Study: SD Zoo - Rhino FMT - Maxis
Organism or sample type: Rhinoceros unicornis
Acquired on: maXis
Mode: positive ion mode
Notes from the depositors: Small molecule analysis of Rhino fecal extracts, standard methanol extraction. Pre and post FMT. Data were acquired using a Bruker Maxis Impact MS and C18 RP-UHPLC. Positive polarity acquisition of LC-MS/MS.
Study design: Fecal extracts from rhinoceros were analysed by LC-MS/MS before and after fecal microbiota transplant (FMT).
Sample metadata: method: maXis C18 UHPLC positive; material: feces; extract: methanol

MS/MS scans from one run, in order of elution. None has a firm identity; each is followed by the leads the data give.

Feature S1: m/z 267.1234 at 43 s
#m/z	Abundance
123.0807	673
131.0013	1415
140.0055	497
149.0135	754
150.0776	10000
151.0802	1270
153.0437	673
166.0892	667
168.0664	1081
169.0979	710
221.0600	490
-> No confident formula. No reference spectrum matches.

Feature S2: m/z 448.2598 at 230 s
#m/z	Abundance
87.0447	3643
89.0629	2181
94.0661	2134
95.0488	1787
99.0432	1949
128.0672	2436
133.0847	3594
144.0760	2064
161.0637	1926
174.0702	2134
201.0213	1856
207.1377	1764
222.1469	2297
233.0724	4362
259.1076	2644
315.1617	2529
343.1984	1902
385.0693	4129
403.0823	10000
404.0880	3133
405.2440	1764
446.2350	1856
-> Low-mass fragments fit 94.0661 C6H8N+, 87.0447 C4H7O2+. No confident formula. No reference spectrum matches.

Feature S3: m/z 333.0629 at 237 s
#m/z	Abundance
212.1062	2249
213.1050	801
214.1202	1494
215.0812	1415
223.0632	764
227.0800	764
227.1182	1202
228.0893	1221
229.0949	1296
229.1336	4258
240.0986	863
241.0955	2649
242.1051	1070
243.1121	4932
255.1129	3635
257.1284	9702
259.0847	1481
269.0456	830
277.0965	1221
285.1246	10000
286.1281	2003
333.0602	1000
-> Ion formula C12H14N4NaO4S+; adduct and structure open. This ion alone may not settle the call. Some main peaks are unassigned, so the spectrum may be mixed.

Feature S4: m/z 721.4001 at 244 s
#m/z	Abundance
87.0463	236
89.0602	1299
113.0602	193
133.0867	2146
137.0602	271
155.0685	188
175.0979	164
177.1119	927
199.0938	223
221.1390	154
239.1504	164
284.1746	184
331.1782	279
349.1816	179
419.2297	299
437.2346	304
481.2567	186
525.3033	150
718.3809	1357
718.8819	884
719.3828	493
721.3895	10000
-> Low-mass fragments fit 133.0867 C6H13O3+, 89.0602 C4H9O2+. Often a marker: 133.0867 (polyethylene glycol unit), 89.0602 (polyethylene glycol unit); isomers are possible. No confident formula. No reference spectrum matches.

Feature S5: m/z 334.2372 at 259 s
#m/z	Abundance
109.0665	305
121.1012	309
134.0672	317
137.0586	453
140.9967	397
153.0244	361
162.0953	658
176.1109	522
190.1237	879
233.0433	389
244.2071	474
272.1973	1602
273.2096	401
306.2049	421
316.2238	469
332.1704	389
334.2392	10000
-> Ion formula C20H32NO3+; adduct and structure open. A better scan would help confirm this.

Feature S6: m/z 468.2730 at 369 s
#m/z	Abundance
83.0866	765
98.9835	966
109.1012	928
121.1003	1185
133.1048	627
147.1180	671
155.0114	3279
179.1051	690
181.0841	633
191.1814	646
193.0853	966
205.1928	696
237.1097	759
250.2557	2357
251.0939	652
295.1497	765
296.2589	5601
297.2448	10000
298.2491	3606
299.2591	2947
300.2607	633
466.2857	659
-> A weak lead: LPS O-15:1, C21H42NO8P, [M+H]+.
Fragment ions: m/z 83.0866 C6H11+; m/z 109.1012 C8H13+; m/z 147.1180 C11H15+; m/z 155.0114 C3H8O5P+; m/z 296.2589 C18H34NO2+ (C3H9O6P lost); m/z 297.2448 C18H33O3+ (C3H10NO5P lost); m/z 299.2591 C18H35O3+ (C3H8NO5P lost)

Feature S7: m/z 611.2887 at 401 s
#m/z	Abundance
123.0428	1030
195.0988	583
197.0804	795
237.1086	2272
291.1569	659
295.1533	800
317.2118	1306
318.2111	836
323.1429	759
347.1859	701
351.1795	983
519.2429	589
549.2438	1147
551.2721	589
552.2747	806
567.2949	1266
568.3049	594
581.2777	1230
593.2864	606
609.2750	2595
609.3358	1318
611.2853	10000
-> Tentative composition C35H39N4O6+. Likely class: Tetrapyrroles and derivatives.
Fragment ions: m/z 195.0988 C6H15N2O5+; m/z 197.0804 C8H11N3O3+•; m/z 291.1569 C12H23N2O6+; m/z 295.1533 C14H21N3O4+•; m/z 317.2118 C20H29O3+; m/z 318.2111 C22H26N2+•; m/z 347.1859 C20H27O5+; m/z 351.1795 C17H25N3O5+•; m/z 519.2429 C32H31N4O3+ (C3H8O3 lost); m/z 581.2777 C34H37N4O5+ (CH2O lost); m/z 611.2853 C35H39N4O6+ precursor

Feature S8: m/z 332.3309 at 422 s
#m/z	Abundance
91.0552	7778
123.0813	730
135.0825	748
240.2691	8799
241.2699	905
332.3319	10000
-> [M]+ of C23H42N; probably Benzyl-dimethyl-tetradecylammonium, CCCCCCCCCCCCCC[N+](C)(C)Cc1ccccc1 or a near isomer. Likely class: Benzene and substituted derivatives. A better scan would help confirm this.
Chance of each structure for C23H42N [M]+: 0.88 Benzyl-dimethyl-tetradecylammonium, CCCCCCCCCCCCCC[N+](C)(C)Cc1ccccc1; 0.12 something else
Fragment ions: m/z 91.0552 C7H7+; m/z 240.2691 C16H34N+ (C7H8 lost); m/z 332.3319 C23H42N+ precursor

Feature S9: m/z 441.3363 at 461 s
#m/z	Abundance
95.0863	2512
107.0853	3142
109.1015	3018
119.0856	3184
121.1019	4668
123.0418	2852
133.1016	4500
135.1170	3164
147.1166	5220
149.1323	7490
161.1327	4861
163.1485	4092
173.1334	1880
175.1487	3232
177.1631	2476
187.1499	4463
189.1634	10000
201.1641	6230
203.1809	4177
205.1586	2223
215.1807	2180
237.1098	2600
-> Ion formula C29H45O3+; adduct and structure open.
Fragment ions: m/z 95.0863 C7H11+; m/z 107.0853 C8H11+; m/z 109.1015 C8H13+; m/z 119.0856 C9H11+; m/z 121.1019 C9H13+; m/z 133.1016 C10H13+; m/z 135.1170 C10H15+; m/z 147.1166 C11H15+; m/z 149.1323 C11H17+; m/z 161.1327 C12H17+; m/z 163.1485 C12H19+; m/z 173.1334 C13H17+; m/z 175.1487 C13H19+; m/z 187.1499 C14H19+; m/z 201.1641 C15H21+; m/z 203.1809 C15H23+; m/z 205.1586 C14H21O+; m/z 215.1807 C16H23+

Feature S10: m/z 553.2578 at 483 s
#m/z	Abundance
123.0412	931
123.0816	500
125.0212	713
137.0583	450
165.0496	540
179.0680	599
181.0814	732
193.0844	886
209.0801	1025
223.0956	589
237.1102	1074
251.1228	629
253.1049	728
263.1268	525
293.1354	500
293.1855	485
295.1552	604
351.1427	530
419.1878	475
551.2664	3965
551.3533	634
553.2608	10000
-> Low-mass fragments fit 123.0816 C8H11O+. No confident formula. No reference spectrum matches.

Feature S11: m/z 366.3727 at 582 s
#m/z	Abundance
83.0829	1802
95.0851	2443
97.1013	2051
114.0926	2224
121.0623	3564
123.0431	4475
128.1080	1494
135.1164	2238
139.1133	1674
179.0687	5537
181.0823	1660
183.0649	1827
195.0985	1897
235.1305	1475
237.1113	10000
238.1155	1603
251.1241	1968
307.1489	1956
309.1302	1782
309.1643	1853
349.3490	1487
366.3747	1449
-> Low-mass fragments fit 128.1080 C7H14NO+, 114.0926 C6H12NO+, 97.1013 C7H13+, 95.0851 C7H11+. No confident formula. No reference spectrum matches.
